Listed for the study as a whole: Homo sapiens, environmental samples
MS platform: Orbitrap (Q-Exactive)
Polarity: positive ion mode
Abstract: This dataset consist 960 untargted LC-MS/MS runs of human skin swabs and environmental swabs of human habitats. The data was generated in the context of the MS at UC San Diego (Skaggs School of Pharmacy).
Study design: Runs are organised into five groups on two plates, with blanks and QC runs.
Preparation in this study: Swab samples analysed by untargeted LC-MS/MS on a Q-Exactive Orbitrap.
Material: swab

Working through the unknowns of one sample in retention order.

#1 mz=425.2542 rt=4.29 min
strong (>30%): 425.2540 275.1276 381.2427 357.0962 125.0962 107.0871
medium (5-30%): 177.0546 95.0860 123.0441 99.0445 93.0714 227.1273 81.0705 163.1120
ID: C23H37O7+; most likely C23H36O7 as [M+H]+. No structure assigned. A better scan would help confirm this. Estimated probability 0.70.
Peaks:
- 81.0705 C6H9+
- 95.0860 C7H11+
- 99.0445 C5H7O2+
- 123.0441 C7H7O2+
- 163.1120 C11H15O+
- 177.0546 C10H9O3+
- 227.1273 C12H19O4+ (C11H18O3 lost)
- 425.2540 C23H37O7+ precursor

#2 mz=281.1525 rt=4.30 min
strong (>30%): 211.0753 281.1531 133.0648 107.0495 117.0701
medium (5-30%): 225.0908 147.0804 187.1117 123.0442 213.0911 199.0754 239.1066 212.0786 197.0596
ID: C19H21O2+; most likely C19H20O2 as [M+H]+. No structure assigned. Estimated probability 0.85.
Peaks:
- 107.0495 C7H7O+ (C12H14O lost)
- 117.0701 C9H9+ (C10H12O2 lost)
- 123.0442 C7H7O2+ (C12H14 lost)
- 133.0648 C9H9O+ (C10H12O lost)
- 147.0804 C10H11O+ (C9H10O lost)
- 187.1117 C13H15O+ (C6H6O lost)
- 197.0596 C13H9O2+ (C6H12 lost)
- 199.0754 C13H11O2+ (C6H10 lost)
- 211.0753 C14H11O2+ (C5H10 lost)
- 213.0911 C14H13O2+ (C5H8 lost)
- 225.0908 C15H13O2+ (C4H8 lost)
- 239.1066 C16H15O2+ (C3H6 lost)
- 281.1531 C19H21O2+ precursor
Possible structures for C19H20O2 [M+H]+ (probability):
- Oc1ccc2cc1Oc1ccc(cc1)CCCC=CCC2, p=0.46
- something else, p=0.54

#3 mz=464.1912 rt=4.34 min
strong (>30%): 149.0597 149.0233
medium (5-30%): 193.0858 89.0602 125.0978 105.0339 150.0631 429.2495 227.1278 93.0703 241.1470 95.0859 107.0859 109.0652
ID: C23H30NO9+; most likely C23H26O9 as [M+NH4]+. No structure assigned. Estimated probability 0.77.
Peaks:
- 89.0602 C4H9O2+
- 93.0703 C7H9+
- 95.0859 C7H11+
- 105.0339 C7H5O+
- 107.0859 C8H11+
- 109.0652 C7H9O+
- 149.0233 C8H5O3+
- 149.0597 C9H9O2+
- 193.0858 C11H13O3+
- 227.1278 C12H19O4+

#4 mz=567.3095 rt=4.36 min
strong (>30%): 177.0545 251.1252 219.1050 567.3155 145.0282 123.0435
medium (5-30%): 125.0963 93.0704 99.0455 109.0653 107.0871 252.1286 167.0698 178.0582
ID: By mass alone: 109.0653 C7H9O+, 93.0704 C7H9+. No formula scored well. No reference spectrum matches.

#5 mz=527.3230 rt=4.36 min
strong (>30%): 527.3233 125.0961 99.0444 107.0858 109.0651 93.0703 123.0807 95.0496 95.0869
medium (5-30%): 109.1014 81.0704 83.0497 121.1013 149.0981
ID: Best ion formula, uncertain: C28H47O9+. Another ion of the same compound would help confirm this. Estimated probability 0.51.
Peaks:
- 81.0704 C6H9+
- 83.0497 C5H7O+
- 93.0703 C7H9+
- 95.0496 C6H7O+
- 99.0444 C5H7O2+
- 107.0858 C8H11+
- 109.0651 C7H9O+
- 109.1014 C8H13+
- 121.1013 C9H13+
- 527.3233 C28H47O9+ precursor

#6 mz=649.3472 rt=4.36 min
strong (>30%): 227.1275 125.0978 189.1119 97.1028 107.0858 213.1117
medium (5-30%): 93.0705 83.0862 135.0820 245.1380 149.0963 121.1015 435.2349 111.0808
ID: By mass alone: 121.1015 C9H13+, 111.0808 C7H11O+, 107.0858 C8H11+, 93.0705 C7H9+, 83.0862 C6H11+. No formula scored well. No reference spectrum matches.

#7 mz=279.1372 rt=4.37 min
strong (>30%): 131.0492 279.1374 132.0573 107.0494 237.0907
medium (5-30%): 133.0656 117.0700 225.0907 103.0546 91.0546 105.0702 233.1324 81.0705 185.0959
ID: Best ion formula, uncertain: C19H19O2+. Estimated probability 0.68.
Peaks:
- 81.0705 C6H9+ (C13H10O2 lost)
- 91.0546 C7H7+ (C12H12O2 lost)
- 103.0546 C8H7+ (C11H12O2 lost)
- 105.0702 C8H9+ (C11H10O2 lost)
- 107.0494 C7H7O+ (C12H12O lost)
- 117.0700 C9H9+ (C10H10O2 lost)
- 131.0492 C9H7O+ (C10H12O lost)
- 132.0573 C9H8O+•
- 133.0656 C9H9O+ (C10H10O lost)
- 185.0959 C13H13O+ (C6H6O lost)
- 225.0907 C15H13O2+ (C4H6 lost)
- 233.1324 C18H17+ (CH2O2 lost)
- 237.0907 C16H13O2+ (C3H6 lost)
- 279.1374 C19H19O2+ precursor

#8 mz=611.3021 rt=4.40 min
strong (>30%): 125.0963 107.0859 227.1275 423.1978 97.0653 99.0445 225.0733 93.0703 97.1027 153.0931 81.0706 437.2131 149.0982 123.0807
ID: Best ion formula, uncertain: C29H48NaO12+.
Peaks:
- 81.0706 C6H9+
- 93.0703 C7H9+
- 97.0653 C6H9O+
- 99.0445 C5H7O2+
- 107.0859 C8H11+
- 225.0733 C9H14NaO5+
- 227.1275 C12H19O4+
- 423.1978 C20H32NaO8+ (C9H16O4 lost)
- 437.2131 C21H34NaO8+ (C8H14O4 lost)

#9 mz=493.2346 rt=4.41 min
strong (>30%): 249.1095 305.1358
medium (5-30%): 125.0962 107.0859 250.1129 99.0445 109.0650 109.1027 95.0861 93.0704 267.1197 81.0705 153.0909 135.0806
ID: By mass alone: 109.0650 C7H9O+, 107.0859 C8H11+, 99.0445 C5H7O2+, 95.0861 C7H11+, 93.0704 C7H9+, 81.0705 C6H9+. No formula scored well. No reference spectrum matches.

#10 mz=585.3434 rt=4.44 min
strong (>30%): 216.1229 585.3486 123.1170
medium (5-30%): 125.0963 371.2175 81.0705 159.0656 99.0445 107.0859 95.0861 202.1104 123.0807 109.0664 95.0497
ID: By mass alone: 123.1170 C9H15+, 107.0859 C8H11+, 99.0445 C5H7O2+, 95.0861 C7H11+, 95.0497 C6H7O+, 81.0705 C6H9+. No formula scored well. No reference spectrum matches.

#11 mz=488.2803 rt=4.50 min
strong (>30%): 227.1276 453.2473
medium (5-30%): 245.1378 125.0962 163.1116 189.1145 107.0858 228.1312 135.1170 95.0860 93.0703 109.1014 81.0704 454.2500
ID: By mass alone: 135.1170 C10H15+, 109.1014 C8H13+, 107.0858 C8H11+, 95.0860 C7H11+, 93.0703 C7H9+, 81.0704 C6H9+. No formula scored well. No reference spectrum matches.

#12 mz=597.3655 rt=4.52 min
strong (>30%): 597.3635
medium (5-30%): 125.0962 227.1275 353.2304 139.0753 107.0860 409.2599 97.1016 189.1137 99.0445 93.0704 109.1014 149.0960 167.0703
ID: By mass alone: 109.1014 C8H13+, 107.0860 C8H11+, 99.0445 C5H7O2+, 97.1016 C7H13+, 93.0704 C7H9+. Formula candidates: C33H49N4O6+ 0.10. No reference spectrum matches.

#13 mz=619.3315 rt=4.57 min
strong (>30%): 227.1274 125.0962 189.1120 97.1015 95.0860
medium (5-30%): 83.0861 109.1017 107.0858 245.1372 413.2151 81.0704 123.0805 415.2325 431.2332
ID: Best ion formula, uncertain: C30H51O13+.
Peaks:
- 81.0704 C6H9+
- 83.0861 C6H11+
- 95.0860 C7H11+
- 97.1015 C7H13+
- 107.0858 C8H11+
- 109.1017 C8H13+
- 189.1120 C9H17O4+
- 227.1274 C12H19O4+
- 415.2325 C21H35O8+

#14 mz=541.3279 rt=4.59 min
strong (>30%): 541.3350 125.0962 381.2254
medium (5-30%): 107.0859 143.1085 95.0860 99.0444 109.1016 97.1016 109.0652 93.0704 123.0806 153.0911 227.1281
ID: By mass alone: 109.1016 C8H13+, 109.0652 C7H9O+, 107.0859 C8H11+, 99.0444 C5H7O2+, 97.1016 C7H13+, 95.0860 C7H11+, 93.0704 C7H9+. No formula scored well. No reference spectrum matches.

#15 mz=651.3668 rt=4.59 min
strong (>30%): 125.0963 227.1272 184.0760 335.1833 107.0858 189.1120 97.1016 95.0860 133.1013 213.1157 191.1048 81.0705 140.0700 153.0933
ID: By mass alone: 133.1013 C10H13+, 107.0858 C8H11+, 97.1016 C7H13+, 95.0860 C7H11+, 81.0705 C6H9+. No formula scored well. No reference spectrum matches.

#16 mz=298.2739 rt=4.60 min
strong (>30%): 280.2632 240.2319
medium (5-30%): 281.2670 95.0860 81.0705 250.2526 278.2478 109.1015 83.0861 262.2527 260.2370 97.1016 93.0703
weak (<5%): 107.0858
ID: Composition C18H36NO2+; not identified further. A better scan would help confirm this. Estimated probability 0.97.
Peaks:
- 81.0705 C6H9+
- 83.0861 C6H11+
- 93.0703 C7H9+
- 95.0860 C7H11+
- 97.1016 C7H13+
- 107.0858 C8H11+ (C10H25NO2 lost)
- 109.1015 C8H13+ (C10H23NO2 lost)
- 240.2319 C15H30NO+ (C3H6O lost)
- 250.2526 C17H32N+ (CH4O2 lost)
- 262.2527 C18H32N+ (2 H2O lost)
- 280.2632 C18H34NO+ (H2O lost)

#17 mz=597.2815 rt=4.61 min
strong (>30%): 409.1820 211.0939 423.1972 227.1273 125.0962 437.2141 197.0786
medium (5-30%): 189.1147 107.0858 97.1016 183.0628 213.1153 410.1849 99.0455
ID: By mass alone: 107.0858 C8H11+, 97.1016 C7H13+. No formula scored well. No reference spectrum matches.

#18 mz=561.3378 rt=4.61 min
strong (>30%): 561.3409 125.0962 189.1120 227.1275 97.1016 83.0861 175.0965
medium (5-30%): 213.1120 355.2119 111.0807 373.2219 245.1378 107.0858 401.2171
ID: Best ion formula, uncertain: C30H50NaO8+. A better scan would help confirm this. Estimated probability 0.60.
Peaks:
- 83.0861 C6H11+
- 97.1016 C7H13+
- 107.0858 C8H11+
- 111.0807 C7H11O+
- 175.0965 C8H15O4+
- 189.1120 C9H17O4+
- 213.1120 C11H17O4+
- 227.1275 C12H19O4+
- 245.1378 C12H21O5+
- 355.2119 C19H31O6+
- 561.3409 C30H50NaO8+ precursor

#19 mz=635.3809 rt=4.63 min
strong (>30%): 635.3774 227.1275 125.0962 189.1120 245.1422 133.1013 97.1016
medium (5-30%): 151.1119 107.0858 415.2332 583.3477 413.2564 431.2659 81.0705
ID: By mass alone: 133.1013 C10H13+, 107.0858 C8H11+, 97.1016 C7H13+, 81.0705 C6H9+. No formula scored well. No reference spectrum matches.

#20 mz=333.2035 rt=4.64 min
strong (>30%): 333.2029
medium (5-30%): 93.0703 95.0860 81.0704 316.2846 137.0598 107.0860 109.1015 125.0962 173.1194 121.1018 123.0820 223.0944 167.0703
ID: Composition C18H30NaO4+; not identified further. Another ion of the same compound would help confirm this.

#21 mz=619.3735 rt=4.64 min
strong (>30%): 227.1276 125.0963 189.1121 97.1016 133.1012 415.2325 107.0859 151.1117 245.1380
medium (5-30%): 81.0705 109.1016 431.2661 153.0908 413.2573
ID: By mass alone: 133.1012 C10H13+, 109.1016 C8H13+, 107.0859 C8H11+, 97.1016 C7H13+, 81.0705 C6H9+. No formula scored well. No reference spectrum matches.

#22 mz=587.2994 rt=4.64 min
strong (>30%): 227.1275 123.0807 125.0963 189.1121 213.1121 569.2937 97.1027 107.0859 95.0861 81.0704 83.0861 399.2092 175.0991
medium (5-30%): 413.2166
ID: By mass alone: 107.0859 C8H11+, 95.0861 C7H11+, 83.0861 C6H11+, 81.0704 C6H9+. No formula scored well. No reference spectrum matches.

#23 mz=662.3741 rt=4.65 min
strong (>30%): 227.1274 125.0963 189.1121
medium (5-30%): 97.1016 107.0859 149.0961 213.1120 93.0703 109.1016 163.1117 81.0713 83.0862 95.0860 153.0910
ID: Best ion formula, uncertain: C32H56NO13+. A better scan would help confirm this. Estimated probability 0.68.
Peaks:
- 83.0862 C6H11+
- 93.0703 C7H9+
- 95.0860 C7H11+
- 97.1016 C7H13+
- 107.0859 C8H11+
- 109.1016 C8H13+
- 149.0961 C10H13O+
- 153.0910 C9H13O2+
- 163.1117 C11H15O+
- 189.1121 C9H17O4+
- 213.1120 C11H17O4+
- 227.1274 C12H19O4+

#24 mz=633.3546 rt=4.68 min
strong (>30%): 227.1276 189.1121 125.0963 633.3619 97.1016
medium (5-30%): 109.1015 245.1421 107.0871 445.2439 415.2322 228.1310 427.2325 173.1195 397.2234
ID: By mass alone: 109.1015 C8H13+, 97.1016 C7H13+. No formula scored well. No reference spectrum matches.

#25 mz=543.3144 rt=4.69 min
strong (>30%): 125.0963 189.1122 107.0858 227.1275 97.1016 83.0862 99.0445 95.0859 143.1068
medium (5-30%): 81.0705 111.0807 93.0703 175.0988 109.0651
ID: Best ion formula, uncertain: C28H47O10+. Estimated probability 0.88.
Peaks:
- 81.0705 C6H9+
- 83.0862 C6H11+
- 93.0703 C7H9+
- 95.0859 C7H11+
- 97.1016 C7H13+
- 99.0445 C5H7O2+
- 107.0858 C8H11+
- 109.0651 C7H9O+
- 111.0807 C7H11O+
- 143.1068 C8H15O2+
- 189.1122 C9H17O4+
- 227.1275 C12H19O4+

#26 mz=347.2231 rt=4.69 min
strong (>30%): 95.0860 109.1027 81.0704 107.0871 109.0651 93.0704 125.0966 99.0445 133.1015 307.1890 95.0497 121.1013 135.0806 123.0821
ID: By mass alone: 133.1015 C10H13+, 121.1013 C9H13+, 109.0651 C7H9O+, 99.0445 C5H7O2+, 95.0860 C7H11+, 95.0497 C6H7O+, 93.0704 C7H9+, 81.0704 C6H9+. No formula scored well. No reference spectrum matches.

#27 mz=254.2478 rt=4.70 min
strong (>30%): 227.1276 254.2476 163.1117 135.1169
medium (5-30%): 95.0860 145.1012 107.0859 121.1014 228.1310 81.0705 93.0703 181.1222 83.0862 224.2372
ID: Composition C16H32NO+; not identified further. Another ion of the same compound would help confirm this. Some main peaks are unassigned, so the spectrum may be mixed.

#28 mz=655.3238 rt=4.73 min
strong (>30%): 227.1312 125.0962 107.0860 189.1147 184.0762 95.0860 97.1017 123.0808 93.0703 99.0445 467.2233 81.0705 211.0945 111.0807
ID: By mass alone: 111.0807 C7H11O+, 107.0860 C8H11+, 99.0445 C5H7O2+, 97.1017 C7H13+, 95.0860 C7H11+, 93.0703 C7H9+, 81.0705 C6H9+. No formula scored well. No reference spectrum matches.

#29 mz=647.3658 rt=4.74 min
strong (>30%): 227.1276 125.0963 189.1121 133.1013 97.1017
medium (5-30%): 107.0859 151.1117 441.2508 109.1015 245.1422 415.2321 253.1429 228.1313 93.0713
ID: Best ion formula, uncertain: C32H55O13+. Estimated probability 0.59.
Peaks:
- 97.1017 C7H13+
- 107.0859 C8H11+
- 109.1015 C8H13+
- 133.1013 C10H13+
- 151.1117 C10H15O+
- 189.1121 C9H17O4+
- 227.1276 C12H19O4+
- 253.1429 C14H21O4+
- 415.2321 C21H35O8+
- 441.2508 C23H37O8+
